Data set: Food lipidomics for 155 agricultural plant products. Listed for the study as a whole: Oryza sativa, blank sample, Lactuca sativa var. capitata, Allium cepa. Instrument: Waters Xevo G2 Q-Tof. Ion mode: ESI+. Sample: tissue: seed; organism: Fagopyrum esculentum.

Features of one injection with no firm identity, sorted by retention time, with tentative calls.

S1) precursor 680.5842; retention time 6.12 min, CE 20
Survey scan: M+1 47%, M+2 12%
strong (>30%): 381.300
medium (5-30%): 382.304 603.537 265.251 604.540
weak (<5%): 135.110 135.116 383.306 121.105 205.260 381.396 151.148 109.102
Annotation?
Likely formula C41H74O6 ([M+NH4]+, ion C41H78NO6+). Likely class: Glycerolipids.
Assigned peaks: 603.537 C39H71O4+ (loss of C2H7NO2) | 381.300 C23H41O4+ | 265.251 C18H33O+

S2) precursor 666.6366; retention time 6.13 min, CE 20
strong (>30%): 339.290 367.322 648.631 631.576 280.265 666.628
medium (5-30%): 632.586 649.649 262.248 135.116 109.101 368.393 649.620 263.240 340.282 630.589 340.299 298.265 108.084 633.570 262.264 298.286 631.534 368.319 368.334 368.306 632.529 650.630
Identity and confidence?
A weak lead: Cer 42:1;O3, C42H83NO4, [M+H]+. The spectrum may be mixed.
Assigned peaks: 648.631 C42H82NO3+ (loss of H2O) | 368.319 C22H42NO3+ | 367.322 C23H43O3+ | 340.299 C24H38N+ | 340.282 C20H38NO3+ | 339.290 C21H39O3+ | 280.265 C18H34NO+ | 135.116 C10H15+ | 109.101 C8H13+

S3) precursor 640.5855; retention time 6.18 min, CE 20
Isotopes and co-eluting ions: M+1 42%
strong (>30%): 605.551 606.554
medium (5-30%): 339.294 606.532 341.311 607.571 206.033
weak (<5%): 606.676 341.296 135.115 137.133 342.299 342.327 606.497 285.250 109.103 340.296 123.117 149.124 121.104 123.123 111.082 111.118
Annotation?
Likely formula C39H74O5 ([M+NH4]+, ion C39H78NO5+). A better scan would help confirm this.
Assigned peaks: 605.551 C39H73O4+ (loss of H2O + NH3)

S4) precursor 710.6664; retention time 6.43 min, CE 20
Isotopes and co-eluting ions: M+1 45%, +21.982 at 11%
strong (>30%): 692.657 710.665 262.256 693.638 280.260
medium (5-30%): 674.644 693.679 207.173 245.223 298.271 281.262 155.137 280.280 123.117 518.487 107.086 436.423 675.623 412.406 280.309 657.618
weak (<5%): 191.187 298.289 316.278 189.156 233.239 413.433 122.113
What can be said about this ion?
Tentative composition C44H88NO5+.
Assigned peaks: 710.665 C44H88NO5+ precursor | 693.638 C44H85O5+ (loss of NH3) | 692.657 C44H86NO4+ (loss of H2O) | 675.623 C44H83O4+ (loss of H2O + NH3) | 674.644 C44H84NO3+ (loss of 2 H2O) | 657.618 C44H81O3+ (loss of 2 H2O + NH3) | 413.433 C27H57O2+ | 298.271 C18H36NO2+ | 207.173 C14H23O+ | 123.117 C9H15+ | 107.086 C8H11+

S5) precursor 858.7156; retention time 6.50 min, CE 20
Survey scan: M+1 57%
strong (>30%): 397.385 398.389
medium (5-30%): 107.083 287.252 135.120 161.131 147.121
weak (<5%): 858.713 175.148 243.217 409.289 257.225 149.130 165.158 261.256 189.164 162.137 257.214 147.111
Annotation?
[M+NH4]+ of C53H92O7; a weak lead is Sitoindoside II, CCCCCCCCC=CCCCCCCCC(=O)OCC1OC(OC2CCC3(C)C(=CCC4C3CCC3(C)C(C(C)CCC(CC)C(C)C)CCC43)C2)C(O)C(O)C1O or something close to it. Likely class: Steroids and steroid derivatives. A better scan would help confirm this.
Ranked candidates for C53H92O7 [M+NH4]+: 0.53 Sitoindoside II, CCCCCCCCC=CCCCCCCCC(=O)OCC1OC(OC2CCC3(C)C(=CCC4C3CCC3(C)C(C(C)CCC(CC)C(C)C)CCC43)C2)C(O)C(O)C1O | 0.47 none of these
Assigned peaks: 858.713 C53H96NO7+ precursor | 397.385 C29H49+ | 175.148 C13H19+

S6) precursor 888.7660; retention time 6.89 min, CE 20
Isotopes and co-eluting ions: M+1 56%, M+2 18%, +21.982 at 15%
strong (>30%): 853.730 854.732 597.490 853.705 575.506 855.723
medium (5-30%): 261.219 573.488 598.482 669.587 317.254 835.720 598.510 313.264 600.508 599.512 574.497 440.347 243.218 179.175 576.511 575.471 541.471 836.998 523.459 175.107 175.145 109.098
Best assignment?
Ion formula C55H102NO7+; adduct and structure open. Likely class: Glycerolipids. A better scan would help confirm this.
Assigned peaks: 853.730 C55H97O6+ (loss of H2O + NH3) | 835.720 C55H95O5+ (loss of 2 H2O + NH3) | 669.587 C44H77O4+ | 598.510 C35H68NO6+ | 575.506 C37H67O4+ | 575.471 C36H63O5+ | 573.488 C37H65O4+ | 261.219 C18H29O+

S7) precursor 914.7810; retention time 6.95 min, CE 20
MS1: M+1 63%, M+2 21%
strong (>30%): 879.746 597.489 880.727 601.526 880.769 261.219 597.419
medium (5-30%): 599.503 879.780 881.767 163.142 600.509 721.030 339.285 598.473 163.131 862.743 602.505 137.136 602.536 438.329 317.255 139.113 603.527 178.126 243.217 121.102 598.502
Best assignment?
Tentative composition C57H104NO7+.
Assigned peaks: 879.746 C57H99O6+ (loss of H2O + NH3) | 602.536 C35H72NO6+ | 602.505 C34H68NO7+ | 599.503 C39H67O4+ | 598.502 C35H68NO6+ | 598.473 C34H64NO7+ | 597.489 C39H65O4+ | 261.219 C18H29O+ | 139.113 C9H15O+ | 121.102 C9H13+

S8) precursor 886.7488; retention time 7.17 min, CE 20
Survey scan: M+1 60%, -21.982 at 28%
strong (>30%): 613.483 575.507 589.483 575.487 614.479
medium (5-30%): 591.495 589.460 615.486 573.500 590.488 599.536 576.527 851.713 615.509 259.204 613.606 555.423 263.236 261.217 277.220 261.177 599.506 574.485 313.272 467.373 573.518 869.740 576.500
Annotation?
Tentative composition C55H100NO7+.
Assigned peaks: 851.713 C55H95O6+ (loss of H2O + NH3) | 614.479 C38H64NO5+ | 613.483 C39H65O5+ | 599.536 C40H71O3+ | 599.506 C39H67O4+ | 591.495 C37H67O5+ | 589.483 C37H65O5+ | 576.500 C36H66NO4+ | 575.507 C37H67O4+ | 575.487 C33H67O7+ | 574.485 C36H64NO4+ | 555.423 C32H59O7+ | 467.373 C28H51O5+ | 313.272 C19H37O3+ | 263.236 C18H31O+ | 259.204 C18H27O+

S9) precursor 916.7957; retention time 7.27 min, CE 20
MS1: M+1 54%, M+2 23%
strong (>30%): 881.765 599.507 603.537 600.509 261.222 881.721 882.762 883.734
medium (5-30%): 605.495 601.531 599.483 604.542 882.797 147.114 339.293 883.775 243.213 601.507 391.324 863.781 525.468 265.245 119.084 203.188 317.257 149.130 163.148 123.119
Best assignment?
Tentative composition C57H106NO7+.
Assigned peaks: 882.762 C56H100NO6+ (loss of CH6O) | 881.765 C57H101O6+ (loss of H2O + NH3) | 603.537 C39H71O4+ | 601.507 C35H69O7+ | 599.507 C39H67O4+ | 599.483 C35H67O7+ | 525.468 C36H61O2+ | 261.222 C18H29O+ | 243.213 C18H27+ | 163.148 C12H19+

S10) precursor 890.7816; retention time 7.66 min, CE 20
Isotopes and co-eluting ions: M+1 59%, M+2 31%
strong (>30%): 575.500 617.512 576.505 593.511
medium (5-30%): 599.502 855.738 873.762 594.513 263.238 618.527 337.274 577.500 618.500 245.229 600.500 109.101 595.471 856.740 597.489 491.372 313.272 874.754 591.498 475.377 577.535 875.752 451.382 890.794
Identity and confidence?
Tentative composition C55H104NO7+.
Assigned peaks: 874.754 C54H100NO7+ (loss of CH4) | 873.762 C55H101O7+ (loss of NH3) | 856.740 C54H98NO6+ (loss of CH6O) | 855.738 C55H99O6+ (loss of H2O + NH3) | 618.527 C35H72NO7+ | 617.512 C39H69O5+ | 593.511 C37H69O5+ | 591.498 C37H67O5+ | 577.500 C33H69O7+ | 575.500 C37H67O4+ | 491.372 C30H51O5+ | 475.377 C30H51O4+ | 337.274 C21H37O3+ | 313.272 C19H37O3+ | 263.238 C18H31O+ | 245.229 C18H29+ | 109.101 C8H13+

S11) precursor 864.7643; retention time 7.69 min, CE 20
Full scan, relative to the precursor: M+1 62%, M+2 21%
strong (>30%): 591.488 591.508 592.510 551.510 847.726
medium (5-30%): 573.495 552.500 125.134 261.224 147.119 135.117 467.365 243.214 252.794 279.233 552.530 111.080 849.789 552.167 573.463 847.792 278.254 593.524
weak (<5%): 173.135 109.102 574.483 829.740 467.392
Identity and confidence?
Ion formula C53H102NO7+; adduct and structure open. A better scan would help confirm this.
Assigned peaks: 592.510 C33H70NO7+ | 552.530 C35H70NO3+ | 552.500 C34H66NO4+ | 467.392 C32H51O2+ | 467.365 C35H47+ | 279.233 C18H31O2+ | 261.224 C18H29O+ | 135.117 C10H15+ | 125.134 C9H17+ | 111.080 C7H11O+ | 109.102 C8H13+

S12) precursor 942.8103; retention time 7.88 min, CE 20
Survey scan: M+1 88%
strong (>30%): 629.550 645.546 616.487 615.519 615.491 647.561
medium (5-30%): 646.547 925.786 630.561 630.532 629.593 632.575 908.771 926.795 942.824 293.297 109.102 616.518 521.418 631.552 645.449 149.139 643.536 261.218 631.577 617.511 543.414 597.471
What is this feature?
Ion formula C59H108NO7+; adduct and structure open. Likely class: Glycerolipids. A better scan would help confirm this.
Assigned peaks: 925.786 C59H105O7+ (loss of NH3) | 908.771 C58H102NO6+ (loss of CH6O) | 647.561 C41H75O5+ | 645.546 C41H73O5+ | 631.552 C37H75O7+ | 630.532 C36H72NO7+ | 629.593 C42H77O3+ | 629.550 C41H73O4+ | 617.511 C39H69O5+ | 616.518 C35H70NO7+ | 615.519 C36H71O7+ | 597.471 C35H65O7+ | 521.418 C32H57O5+ | 109.102 C8H13+

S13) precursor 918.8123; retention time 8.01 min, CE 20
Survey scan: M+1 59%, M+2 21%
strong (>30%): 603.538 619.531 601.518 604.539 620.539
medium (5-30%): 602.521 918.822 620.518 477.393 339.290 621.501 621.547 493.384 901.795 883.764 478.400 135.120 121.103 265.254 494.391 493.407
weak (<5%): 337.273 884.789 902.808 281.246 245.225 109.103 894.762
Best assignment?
Tentative composition C57H108NO7+.
Assigned peaks: 918.822 C57H108NO7+ precursor | 901.795 C57H105O7+ (loss of NH3) | 621.547 C39H73O5+ | 619.531 C39H71O5+ | 603.538 C39H71O4+ | 601.518 C39H69O4+ | 493.384 C37H49+ | 477.393 C30H53O4+ | 339.290 C21H39O3+ | 337.273 C21H37O3+ | 281.246 C18H33O2+ | 265.254 C18H33O+ | 245.225 C18H29+ | 109.103 C8H13+

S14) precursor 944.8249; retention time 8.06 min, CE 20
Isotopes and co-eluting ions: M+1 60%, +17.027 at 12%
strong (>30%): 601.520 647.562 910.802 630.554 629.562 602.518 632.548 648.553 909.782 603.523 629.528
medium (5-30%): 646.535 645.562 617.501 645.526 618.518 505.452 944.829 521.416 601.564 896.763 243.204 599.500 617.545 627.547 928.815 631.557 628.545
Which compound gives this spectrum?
Tentative composition C59H110NO7+. A better scan would help confirm this.
Assigned peaks: 944.829 C59H110NO7+ precursor | 909.782 C59H105O6+ (loss of H2O + NH3) | 896.763 C57H102NO6+ (loss of C2H8O) | 648.553 C40H74NO5+ | 647.562 C41H75O5+ | 646.535 C40H72NO5+ | 645.562 C38H77O7+ | 632.548 C36H74NO7+ | 628.545 C37H74NO6+ | 617.545 C40H73O4+ | 603.523 C35H71O7+ | 602.518 C38H68NO4+ | 601.520 C39H69O4+ | 599.500 C39H67O4+ | 521.416 C32H57O5+

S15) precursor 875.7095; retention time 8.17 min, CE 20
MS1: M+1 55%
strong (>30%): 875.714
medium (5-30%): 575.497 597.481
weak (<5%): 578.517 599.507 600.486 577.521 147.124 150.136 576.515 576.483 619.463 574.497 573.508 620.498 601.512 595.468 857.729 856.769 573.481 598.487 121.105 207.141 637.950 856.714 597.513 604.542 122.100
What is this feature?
Tentative composition C55H96NaO6+.
Assigned peaks: 875.714 C55H96NaO6+ precursor | 597.513 C36H69O6+ | 597.481 C37H66NaO4+ | 575.497 C35H68NaO4+ | 573.481 C35H66NaO4+
